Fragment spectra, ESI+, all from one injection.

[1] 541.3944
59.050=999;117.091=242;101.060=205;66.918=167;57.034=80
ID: Likely PPG (9), CC(O)COC(C)COC(C)COC(C)COC(C)COC(C)COC(C)COC(C)COC(C)CO (C27H56O10, [M+H]+). Class: Organooxygen compounds. Retention time: 581 s.
Possible structures for C27H56O10 [M+H]+ (probability): PPG (9), CC(O)COC(C)COC(C)COC(C)COC(C)COC(C)COC(C)COC(C)COC(C)CO, p=0.70; not listed, p=0.30
Peaks: 57.034: C3H5O+; 59.050: C3H7O+; 101.060: C5H9O2+; 117.091: C6H13O2+

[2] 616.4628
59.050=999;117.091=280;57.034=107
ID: [M+NH4]+ of C30H62O11; best candidate, uncertain: PPG (10), CC(O)COC(C)COC(C)COC(C)COC(C)COC(C)COC(C)COC(C)COC(C)COC(C)CO. Class: Organooxygen compounds. Retention time: 581 s.
Possible structures for C30H62O11 [M+NH4]+ (probability): PPG (10), CC(O)COC(C)COC(C)COC(C)COC(C)COC(C)COC(C)COC(C)COC(C)COC(C)CO, p=0.58; CC(O)COC(C)COC(C)COC(C)COC(C)COCC(C)OCC(C)OCC(C)OCC(C)OCC(C)O, p=0.06; not listed, p=0.36
Peaks: 57.034: C3H5O+; 59.050: C3H7O+; 117.091: C6H13O2+

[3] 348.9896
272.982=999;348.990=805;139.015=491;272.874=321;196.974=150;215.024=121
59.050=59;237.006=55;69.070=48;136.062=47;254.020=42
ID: Ion formula C9H18Cl3NaO4P+; adduct and structure open. Retention time: 583 s.

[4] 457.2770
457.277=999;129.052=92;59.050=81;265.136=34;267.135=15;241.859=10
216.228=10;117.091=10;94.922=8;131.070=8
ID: Ion formula probably C22H42NaO8+. Retention time: 583 s.
Possible structures for C22H42O8 [M+Na]+ (probability): C=C(C)C(=O)OCC(C)OCC(C)OCC(C)OCC(C)OCC(C)OCC(C)O, p=0.07; C=C(C)C(=O)OC(C)COC(C)COC(C)COC(C)COC(C)COC(C)CO, p=0.07; Bis[2-(2-butoxyethoxy)ethyl] hexandioate, CCCCOCCOCCOC(=O)CCCCC(=O)OCCOCCOCCCC, p=0.03; not listed, p=0.83
Peaks: 59.050: C3H7O+; 117.091: C6H13O2+; 129.052: C4H10NaO3+; 131.070: C6H11O3+; 457.277: precursor

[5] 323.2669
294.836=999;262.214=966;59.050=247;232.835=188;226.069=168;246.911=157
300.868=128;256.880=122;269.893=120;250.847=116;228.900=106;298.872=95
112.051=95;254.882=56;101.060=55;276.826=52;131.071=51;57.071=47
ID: Ion formula probably C17H36N2NaO2+. Much of the strong signal is not assigned to this ion. Retention time: 585 s.

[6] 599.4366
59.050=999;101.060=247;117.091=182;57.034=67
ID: Tentatively CC(O)COC(C)COC(C)COC(C)COC(C)COCC(C)OCC(C)OCC(C)OCC(C)OCC(C)O or a related isomer (C30H62O11, [M+H]+). Class: Organooxygen compounds. Retention time: 586 s.
Possible structures for C30H62O11 [M+H]+ (probability): PPG (10), CC(O)COC(C)COC(C)COC(C)COC(C)COC(C)COC(C)COC(C)COC(C)COC(C)CO, p=0.30; CC(O)COC(C)COC(C)COC(C)COC(C)COCC(C)OCC(C)OCC(C)OCC(C)OCC(C)O, p=0.13; not listed, p=0.57
Peaks: 57.034: C3H5O+; 59.050: C3H7O+; 101.060: C5H9O2+; 117.091: C6H13O2+

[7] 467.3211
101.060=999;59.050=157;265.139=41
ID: Ion formula probably C23H47O9+. Retention time: 586 s.
Possible structures for C23H46O9 [M+H]+ (probability): CC(=O)OC(C)COC(C)COC(C)COC(C)COC(C)COC(C)COC(C)CO (in silico), p=0.11; not listed, p=0.89
Peaks: 59.050: C3H7O+; 101.060: C5H9O2+

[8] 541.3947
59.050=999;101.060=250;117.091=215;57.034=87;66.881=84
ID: Likely PPG (9), CC(O)COC(C)COC(C)COC(C)COC(C)COC(C)COC(C)COC(C)COC(C)CO (C27H56O10, [M+H]+). Class: Organooxygen compounds. Retention time: 586 s.
Possible structures for C27H56O10 [M+H]+ (probability): PPG (9), CC(O)COC(C)COC(C)COC(C)COC(C)COC(C)COC(C)COC(C)COC(C)CO, p=0.71; not listed, p=0.29
Peaks: 57.034: C3H5O+; 59.050: C3H7O+; 101.060: C5H9O2+; 117.091: C6H13O2+

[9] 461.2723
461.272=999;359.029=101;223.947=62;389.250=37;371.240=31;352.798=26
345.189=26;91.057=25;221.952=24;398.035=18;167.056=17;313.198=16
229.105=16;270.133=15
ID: Likely siloxane background ion. A better scan would help confirm this. Retention time: 586 s.

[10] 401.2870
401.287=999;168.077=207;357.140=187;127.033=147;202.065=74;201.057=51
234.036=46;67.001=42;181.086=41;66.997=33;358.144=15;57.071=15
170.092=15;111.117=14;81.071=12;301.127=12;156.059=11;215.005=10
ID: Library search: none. Formula: undetermined. By mass alone: 170.092 C7H12N3O2+, 168.077 C7H10N3O2+, 111.117 C8H15+, 57.071 C4H9+. Retention time: 587 s.

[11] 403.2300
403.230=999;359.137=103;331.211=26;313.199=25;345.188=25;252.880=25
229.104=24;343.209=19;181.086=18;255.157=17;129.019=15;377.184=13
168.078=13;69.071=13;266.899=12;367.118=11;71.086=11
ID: Ion formula probably C18H36NaO8+. Retention time: 588 s.

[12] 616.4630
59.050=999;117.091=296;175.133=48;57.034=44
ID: [M+NH4]+ of C30H62O11; best candidate, uncertain: PPG (10), CC(O)COC(C)COC(C)COC(C)COC(C)COC(C)COC(C)COC(C)COC(C)COC(C)CO. Class: Organooxygen compounds. Retention time: 588 s.
Possible structures for C30H62O11 [M+NH4]+ (probability): PPG (10), CC(O)COC(C)COC(C)COC(C)COC(C)COC(C)COC(C)COC(C)COC(C)COC(C)CO, p=0.58; CC(O)COC(C)COC(C)COC(C)COC(C)COCC(C)OCC(C)OCC(C)OCC(C)OCC(C)O, p=0.06; not listed, p=0.36
Peaks: 57.034: C3H5O+; 59.050: C3H7O+; 117.091: C6H13O2+; 175.133: C9H19O3+

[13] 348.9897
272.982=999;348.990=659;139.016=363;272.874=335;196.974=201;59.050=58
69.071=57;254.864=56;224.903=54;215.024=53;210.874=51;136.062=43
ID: Likely Tris(1-chloro-2-propyl)phosphate, CC(CCl)OP(=O)(OC(C)CCl)OC(C)CCl or a close isomer (C9H18Cl3O4P, [M+Na]+). Class: Organic phosphoric acids and derivatives. Retention time: 589 s.
Possible structures for C9H18Cl3O4P [M+Na]+ (probability): Tris(1-chloro-2-propyl)phosphate, CC(CCl)OP(=O)(OC(C)CCl)OC(C)CCl, p=0.47; Tris(3-chloropropyl) phosphate, O=P(OCCCCl)(OCCCCl)OCCCCl, p=0.09; Tris(2-chloropropyl) phosphate, CC(Cl)COP(=O)(OCC(C)Cl)OCC(C)Cl, p=0.06; bis(1-chloropropan-2-yl) 2-chloropropyl phosphate, CC(Cl)COP(=O)(OC(C)CCl)OC(C)CCl, p=0.05; not listed, p=0.33
Peaks: 59.050: C3H7O+; 69.071: C5H9+; 348.990: precursor

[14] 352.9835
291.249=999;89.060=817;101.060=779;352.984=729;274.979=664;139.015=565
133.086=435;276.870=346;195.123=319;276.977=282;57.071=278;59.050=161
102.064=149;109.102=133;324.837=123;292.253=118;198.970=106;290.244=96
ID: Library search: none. Formula: undetermined. By mass alone: 133.086 C6H13O3+, 109.102 C8H13+, 101.060 C5H9O2+, 89.060 C4H9O2+. Retention time: 590 s.

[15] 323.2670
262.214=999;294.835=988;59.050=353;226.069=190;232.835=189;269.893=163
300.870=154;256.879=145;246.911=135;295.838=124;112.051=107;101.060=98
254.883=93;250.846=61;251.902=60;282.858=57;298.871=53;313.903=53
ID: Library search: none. Formula: undetermined. By mass alone: 112.051 C4H6N3O+, 101.060 C5H9O2+. Retention time: 591 s.

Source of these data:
Organism or sample type: Vulcanidas insolatus
Instrument: Q Exactive
Preparation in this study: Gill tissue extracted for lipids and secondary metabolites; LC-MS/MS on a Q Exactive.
Material: gill tissue
Title: Bathymodiolus comp
Keywords: metabolomics
